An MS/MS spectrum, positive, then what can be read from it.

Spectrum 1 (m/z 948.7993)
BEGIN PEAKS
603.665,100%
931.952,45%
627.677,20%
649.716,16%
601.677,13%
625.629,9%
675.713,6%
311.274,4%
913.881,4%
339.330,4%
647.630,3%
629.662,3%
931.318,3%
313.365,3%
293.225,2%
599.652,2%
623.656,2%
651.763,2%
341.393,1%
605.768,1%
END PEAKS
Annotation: Best ion formula, uncertain: C61H106NO6+. Likely class: Glycerolipids. RT 70.6 min.
Annotated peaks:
  m/z 627.677 C45H87+
  m/z 625.629 C44H81O+
  m/z 311.274 C23H35+

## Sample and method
Species: Homo sapiens
MS platform: LTQ Orbitrap Velos
Study design: Primary human lung fibroblasts were infected with recombinant MERS coronavirus (icMERS-CoV) or mock-infected, and cells were collected over a 0 to 48 h time course for lipidomics. The design compares infected with time-matched mock cells, with five replicates per condition.
Material: primary lung fibroblasts
Time: 0 h
Method: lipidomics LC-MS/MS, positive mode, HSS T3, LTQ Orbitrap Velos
Treatment: mock infection (no virus)
Title: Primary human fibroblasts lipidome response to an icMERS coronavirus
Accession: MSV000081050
